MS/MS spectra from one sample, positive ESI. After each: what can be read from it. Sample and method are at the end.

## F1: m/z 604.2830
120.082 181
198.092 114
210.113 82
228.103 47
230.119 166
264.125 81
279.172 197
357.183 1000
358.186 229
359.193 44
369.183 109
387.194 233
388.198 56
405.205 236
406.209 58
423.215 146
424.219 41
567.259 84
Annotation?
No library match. Tentative formulas, best first: C28H46NO11S+ 0.16. Fragments with one fitting formula: 120.082 C8H10N+. Possible markers: 120.082 (phenylalanine immonium). It comes off at 3.0 min.

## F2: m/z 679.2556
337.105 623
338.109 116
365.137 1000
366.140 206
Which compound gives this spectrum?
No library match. Tentative formulas, best first: C40H39O10+ 0.12. It comes off at 1.9 min.

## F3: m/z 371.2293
89.061 1000 C4H9O2+
99.046 73 C5H7O2+
133.087 576 C6H13O3+
149.061 96 C9H9O2+
214.152 53
247.939 85
331.948 73
369.184 72
What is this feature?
[M+H]+ of C16H34O9, probably Octaethylene glycol, OCCOCCOCCOCCOCCOCCOCCOCCO. Likely class: Organooxygen compounds. Confidence 0.86. It comes off at 2.8 min.
Structure candidates for C16H34O9 [M+H]+, most likely first: 0.86 Octaethylene glycol, OCCOCCOCCOCCOCCOCCOCCOCCO | 0.14 other

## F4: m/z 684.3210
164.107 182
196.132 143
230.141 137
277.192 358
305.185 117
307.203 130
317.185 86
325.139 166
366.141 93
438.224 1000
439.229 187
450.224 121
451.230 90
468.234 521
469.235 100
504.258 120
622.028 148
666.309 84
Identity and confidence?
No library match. Tentative formulas, best first: C28H50N3O16+ 0.15. Neutral losses: C6H12O6 to 504.258. It comes off at 1.4 min.

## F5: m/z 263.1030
91.055 816 C7H7+
92.059 126
103.055 57 C8H7+
120.082 413 C8H10N+
130.066 362 C9H8N+
131.069 57
146.061 45 C9H8NO+
147.093 258 C9H11N2+
157.076 200 C10H9N2+
158.062 210 C10H8NO+
175.088 1000 C10H11N2O+ (C3H4O3 lost)
176.091 53
203.081 347
215.021 87
245.095 133 C13H13N2O3+ (H2O lost)
Best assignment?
[M+H]+ of C13H14N2O4; probably O=C(O)CC1NC(=O)C(Cc2ccccc2)NC1=O or a near isomer. Likely class: Carboxylic acids and derivatives. Confidence 0.71. It comes off at 2.0 min.
Structure candidates for C13H14N2O4 [M+H]+, most likely first: 0.71 O=C(O)CC1NC(=O)C(Cc2ccccc2)NC1=O | 0.04 6-amino-3-benzyl-1,4-oxazocane-2,5,8-trione, NC1CC(=O)OC(=O)C(Cc2ccccc2)NC1=O | 0.25 other

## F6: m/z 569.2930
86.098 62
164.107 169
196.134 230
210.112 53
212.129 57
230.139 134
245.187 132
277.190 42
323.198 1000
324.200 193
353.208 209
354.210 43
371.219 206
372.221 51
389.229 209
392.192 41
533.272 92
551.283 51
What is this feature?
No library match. Tentative formulas, best first: C28H45N2O8S+ 0.09. Neutral losses: C6H12O6 to 389.229, C12H20O10 to 245.187. Fragments with one fitting formula: 86.098 C5H12N+. It comes off at 2.0 min.

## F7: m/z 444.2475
72.083 41 C4H10N+
86.098 169 C5H12N+
114.092 458 C6H12NO+
125.108 120 C7H13N2+
133.061 241 C4H9N2O3+
143.119 421 C7H15N2O+
144.123 40
153.103 108 C8H13N2O+
171.114 694 C8H15N2O2+
172.115 45
181.098 175 C9H13N2O2+
182.100 34
185.130 121 C9H17N2O2+
199.109 1000 C9H15N2O3+
200.112 130
229.120 33
246.148 48 C10H20N3O4+
284.200 32
Which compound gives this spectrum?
C19H34N5O7+; most likely C19H33N5O7 as [M+H]+. No structure assigned. Confidence 0.82. It comes off at 2.7 min.

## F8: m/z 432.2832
84.082 46
86.096 42
87.042 39
89.061 1000 C4H9O2+
90.066 36
110.072 37
133.086 962 C6H13O3+
134.091 49
149.060 47 C9H9O2+
177.114 370 C8H17O4+
178.119 43
221.141 44 C10H21O5+
231.053 113
247.113 55
249.068 112
275.080 33
371.242 30
415.252 146
What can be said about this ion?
[M+NH4]+ of C18H38O10, probably Nonaethylene glycol, OCCOCCOCCOCCOCCOCCOCCOCCOCCO. Likely class: Organooxygen compounds. Confidence 0.85. It comes off at 3.0 min.
Structure candidates for C18H38O10 [M+NH4]+, most likely first: 0.85 Nonaethylene glycol, OCCOCCOCCOCCOCCOCCOCCOCCOCCO | 0.15 other

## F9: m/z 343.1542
77.040 35
105.034 979 C7H5O+
106.036 95
149.063 34
163.075 1000 C10H11O2+
164.078 108
257.070 37
Which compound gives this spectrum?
Tentatively Di(propylene glycol) dibenzoate, CC(COCC(C)OC(=O)c1ccccc1)OC(=O)c1ccccc1 (C20H22O5, [M+H]+). Likely class: Benzene and substituted derivatives. Confidence 0.61. It comes off at 1.7 min.
Structure candidates for C20H22O5 [M+H]+, most likely first: 0.61 Di(propylene glycol) dibenzoate, CC(COCC(C)OC(=O)c1ccccc1)OC(=O)c1ccccc1 | 0.11 2-(2-benzoyloxypropoxy)propyl benzoate, CC(COC(=O)c1ccccc1)OCC(C)OC(=O)c1ccccc1 | 0.10 3-(3-benzoyloxypropoxy)propyl benzoate, O=C(OCCCOCCCOC(=O)c1ccccc1)c1ccccc1 | 0.09 2-(1-benzoyloxypropan-2-yloxy)propyl benzoate, CC(COC(=O)c1ccccc1)OC(C)COC(=O)c1ccccc1 | 0.09 other

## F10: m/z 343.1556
77.041 33
105.035 1000 C7H5O+
106.037 82
141.103 52
163.077 871 C10H11O2+
164.080 111
What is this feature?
Tentatively Di(propylene glycol) dibenzoate, CC(COCC(C)OC(=O)c1ccccc1)OC(=O)c1ccccc1 (C20H22O5, [M+H]+). Likely class: Benzene and substituted derivatives. Confidence 0.61. It comes off at 2.4 min.
Structure candidates for C20H22O5 [M+H]+, most likely first: 0.61 Di(propylene glycol) dibenzoate, CC(COCC(C)OC(=O)c1ccccc1)OC(=O)c1ccccc1 | 0.11 2-(2-benzoyloxypropoxy)propyl benzoate, CC(COC(=O)c1ccccc1)OCC(C)OC(=O)c1ccccc1 | 0.10 3-(3-benzoyloxypropoxy)propyl benzoate, O=C(OCCCOCCCOC(=O)c1ccccc1)c1ccccc1 | 0.09 2-(1-benzoyloxypropan-2-yloxy)propyl benzoate, CC(COC(=O)c1ccccc1)OC(C)COC(=O)c1ccccc1 | 0.09 other

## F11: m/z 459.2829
89.062 1000 C4H9O2+
105.036 51 C7H5O+
133.087 913 C6H13O3+
134.091 66
149.056 64
177.112 206 C8H17O4+
221.141 54 C10H21O5+
229.123 54 C15H17O2+
245.080 67
249.115 60 C14H17O4+
439.200 49
457.256 47
What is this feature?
[M+H]+ of C20H42O11, probably decaethylene glycol, OCCOCCOCCOCCOCCOCCOCCOCCOCCOCCO. Likely class: Organooxygen compounds. Confidence 0.88. It comes off at 3.1 min.
Structure candidates for C20H42O11 [M+H]+, most likely first: 0.88 decaethylene glycol, OCCOCCOCCOCCOCCOCCOCCOCCOCCOCCO | 0.12 other

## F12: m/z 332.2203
86.098 246 C5H12N+
105.035 313 C7H5O+
128.108 81 C7H14NO+
149.061 1000 C9H9O2+
150.065 104
173.130 609 C8H17N2O2+
174.133 46
What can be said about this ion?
[M+H]+ of C15H29N3O5; a weak lead is Ser-Leu-Ile, CCC(C)C(NC(=O)C(CC(C)C)NC(=O)C(N)CO)C(=O)O or something close to it. Confidence 0.51. It comes off at 3.1 min.
Structure candidates for C15H29N3O5 [M+H]+, most likely first: 0.15 Ser-Leu-Leu, CC(C)CC(NC(=O)C(CC(C)C)NC(=O)C(N)CO)C(=O)O | 0.05 Ser-Ile-Leu, CCC(C)C(NC(=O)C(N)CO)C(=O)NC(CC(C)C)C(=O)O | 0.04 Ser-Leu-Ile, CCC(C)C(NC(=O)C(CC(C)C)NC(=O)C(N)CO)C(=O)O | 0.04 Ser-Ile-Ile, CCC(C)C(NC(=O)C(NC(=O)C(N)CO)C(C)CC)C(=O)O | 0.72 other

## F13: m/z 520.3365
89.062 61 C4H9O2+
133.088 121 C6H13O3+
134.072 63
141.104 75
156.082 1000 C11H10N+
157.085 86
168.081 62 C12H10N+
174.093 298 C11H12NO+
177.113 57 C8H17O4+
183.093 80
184.077 56 C12H10NO+
185.109 68
201.103 189
293.161 97
301.154 71 C11H25O9+
325.159 55
342.184 197
360.192 237 C13H30NO10+
Best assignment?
Tentative composition C22H50NO12+. A better scan would help confirm this. Confidence 0.72. It comes off at 3.2 min.

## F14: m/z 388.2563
87.046 40 C4H7O2+
89.061 1000 C4H9O2+
90.064 35
133.087 738 C6H13O3+
134.092 36
177.113 292 C8H17O4+
219.161 47
327.204 49 C14H31O8+ (C2H7NO lost)
371.231 114 C16H35O9+ (NH3 lost)
372.234 31
Annotation?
[M+NH4]+ of C16H34O9, probably Octaethylene glycol, OCCOCCOCCOCCOCCOCCOCCOCCO. Confidence 0.89. It comes off at 2.8 min.
Structure candidates for C16H34O9 [M+NH4]+, most likely first: 0.89 Octaethylene glycol, OCCOCCOCCOCCOCCOCCOCCOCCO | 0.11 other

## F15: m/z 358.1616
69.072 50 C5H9+
74.026 57
84.047 194 C4H6NO+
86.097 636 C5H12N+
88.040 118 C3H6NO2+
105.034 624 C7H5O+
116.035 100 C4H6NO3+
129.067 447 C5H9N2O2+
134.044 304 C4H8NO4+
149.061 67 C9H9O2+
150.093 57 C9H12NO+
163.076 706 C10H11O2+
169.133 61
197.128 1000 C10H17N2O2+
198.128 89 C14H16N+
199.180 49
What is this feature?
C15H24N3O7+; most likely C15H23N3O7 as [M+H]+. No structure assigned. Confidence 0.85. It comes off at 1.5 min.

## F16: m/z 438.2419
86.098 93 C5H12N+
164.108 431 C10H14NO+
194.118 135 C11H16NO2+
196.134 175 C11H18NO2+
212.129 213 C11H18NO3+
220.098 82 C12H14NO3+
230.140 740 C11H20NO4+
231.055 85
244.100 113 C14H14NO3+
249.066 99 C15H9N2O2+
279.173 91 C15H23N2O3+
292.118 89
357.182 693 C20H25N2O4+ (C5H7N lost)
358.188 73
387.195 127
405.204 332
423.214 78
438.242 1000 C25H32N3O4+ (precursor)
Identity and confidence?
Tentative composition C25H32N3O4+. Confidence 0.53. It comes off at 3.0 min.

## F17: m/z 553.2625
116.070 111 C5H10NO2+
164.108 89 C10H14NO+
196.134 92 C11H18NO2+
213.136 105
229.156 228 C11H21N2O3+
230.140 284 C11H20NO4+
307.166 1000
308.168 116
309.178 112
337.110 97 C8H21N2O12+
337.177 190
355.189 269 C17H27N2O6+
373.200 351 C17H29N2O7+
392.193 372 C17H30NO9+
517.242 365 C23H37N2O11+ (2 H2O lost)
518.245 99
535.253 161 C23H39N2O12+ (H2O lost)
553.262 87 C23H41N2O13+ (precursor)
What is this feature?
Tentative composition C23H41N2O13+. Confidence 0.52. It comes off at 1.7 min.

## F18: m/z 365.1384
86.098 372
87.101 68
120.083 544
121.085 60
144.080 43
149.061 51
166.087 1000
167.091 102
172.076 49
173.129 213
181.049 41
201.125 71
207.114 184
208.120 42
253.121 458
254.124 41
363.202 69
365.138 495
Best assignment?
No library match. No confident formula. Fragments with one fitting formula: 120.083 C8H10N+, 86.098 C5H12N+. Possible markers: 120.083 (phenylalanine immonium), 86.098 (leucine or isoleucine immonium). It comes off at 2.9 min.

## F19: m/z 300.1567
85.041 149 C3H5N2O+
86.097 102 C5H12N+
89.062 101 C4H9O2+
96.083 65
113.037 45
113.108 172 C6H13N2+
114.111 39
116.073 32
137.059 157
141.103 1000 C7H13N2O+
142.107 75
157.135 49 C8H17N2O+
169.097 151 C8H13N2O2+
211.108 429 C10H15N2O3+ (C3H7NO2 lost)
212.112 35
Identity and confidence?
C13H22N3O5+; most likely C13H21N3O5 as [M+H]+. No structure assigned. Confidence 0.71. It comes off at 2.2 min.

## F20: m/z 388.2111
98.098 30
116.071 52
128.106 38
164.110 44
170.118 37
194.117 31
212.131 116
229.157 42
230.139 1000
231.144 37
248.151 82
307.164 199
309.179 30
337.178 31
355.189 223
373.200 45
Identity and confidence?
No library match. Tentative formulas, best first: C17H30N3O7+ 0.10. Fragments with one fitting formula: 116.071 C5H10NO2+. It comes off at 1.4 min.

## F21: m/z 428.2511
86.099 66
105.034 60 C7H5O+
127.124 110 C7H15N2+
133.061 90 C4H9N2O3+
155.120 612 C8H15N2O+
156.081 50 C11H10N+
169.135 456 C9H17N2O+
183.113 1000
184.120 117 C7H14N5O+
197.127 100 C5H17N4O4+
264.122 49 C9H18N3O6+
296.195 43 C10H26N5O5+
312.159 48 C14H22N3O5+
329.188 58
343.167 65
Annotation?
C19H34N5O6+; most likely C19H33N5O6 as [M+H]+. No structure assigned. Confidence 0.89. It comes off at 1.8 min.

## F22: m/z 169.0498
68.998 145 C3HO2+
84.961 135
109.028 41
111.009 1000 C5H3O3+ (C3H6O lost)
112.011 89
124.017 67
126.031 271
127.036 61
141.055 284 C7H9O3+ (CO lost)
154.026 31
What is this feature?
Tentatively 2,6-Dimethoxyquinone, COC1=CC(=O)C=C(OC)C1=O (C8H8O4, [M+H]+). Likely class: Organooxygen compounds. Confidence 0.60. It comes off at 1.9 min.
Structure candidates for C8H8O4 [M+H]+, most likely first: 0.60 2,6-Dimethoxyquinone, COC1=CC(=O)C=C(OC)C1=O | 0.14 2,5-Dimethoxy-1,4-benzoquinone, COC1=CC(=O)C(OC)=CC1=O | 0.05 4,5-dimethoxycyclohexa-3,5-diene-1,2-dione, COC1=CC(=O)C(=O)C=C1OC | 0.04 3,5-dimethoxycyclohexa-3,5-diene-1,2-dione, COC1=CC(=O)C(=O)C(OC)=C1 | 0.17 other

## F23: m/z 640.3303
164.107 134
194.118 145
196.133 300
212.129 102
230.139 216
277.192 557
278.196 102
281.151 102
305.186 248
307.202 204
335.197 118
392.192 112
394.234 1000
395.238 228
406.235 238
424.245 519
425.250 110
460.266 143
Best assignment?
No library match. Tentative formulas, best first: C32H51NO10P+ 0.54. Top candidate: [M+H]+ of C32H50NO10P. Under C32H51NO10P+: main product ions: 424.245 C19H39NO7P+, 406.235 C19H37NO6P+, 394.234 C18H37NO6P+, 281.151 C12H26O5P+, 230.139 C11H20NO4+, 212.129 C11H18NO3+, 196.133 C11H18NO2+, 194.118 C11H16NO2+, 164.107 C10H14NO+. Neutral losses: C6H12O6 to 460.266. It comes off at 1.8 min.

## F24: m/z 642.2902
164.108 99 C10H14NO+
196.134 65 C11H18NO2+
205.096 45
230.140 74 C11H20NO4+
239.139 44 C12H19N2O3+
283.110 83 C16H15N2O3+
318.184 108 C17H24N3O3+
392.192 46
396.194 1000
397.197 274
398.204 49 C16H32NO10+
408.194 55
426.205 191
427.207 61
444.215 146 C23H30N3O6+
462.226 113 C23H32N3O7+
606.271 89 C29H40N3O11+ (2 H2O lost)
624.278 70 C29H42N3O12+ (H2O lost)
Annotation?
Tentative composition C29H44N3O13+. Confidence 0.53. It comes off at 2.8 min.

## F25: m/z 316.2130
81.072 54
84.083 55 C5H10N+
102.092 592 C5H12NO+
103.096 42
105.035 344 C7H5O+
115.039 52 C5H7O3+
123.118 167 C9H15+
128.107 61 C7H14NO+
149.061 1000 C9H9O2+
150.064 116
316.213 118 C16H30NO5+ (precursor)
Annotation?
C16H30NO5+; most likely C16H29NO5 as [M+H]+. No structure assigned. A better scan would help confirm this. Confidence 0.85. It comes off at 2.4 min.
Structure candidates for C16H29NO5 [M+H]+, most likely first: 0.09 COC(=O)CCC(=O)OCCN1C(C)(C)CC(O)CC1(C)C | 0.03 CC1(C)CC(OC(=O)CCCC(=O)O)CC(C)(C)N1CCO (in silico) | 0.88 other

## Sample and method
Organism: Homo sapiens
MS platform: maXis
Preparation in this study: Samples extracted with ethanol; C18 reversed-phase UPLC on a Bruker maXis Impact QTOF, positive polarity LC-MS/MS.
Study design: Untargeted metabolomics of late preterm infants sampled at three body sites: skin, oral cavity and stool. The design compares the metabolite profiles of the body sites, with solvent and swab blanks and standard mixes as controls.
Method: C18 RP-UPLC maXis Impact positive mode
Material: feces
Clinical group: healthy late preterm infant
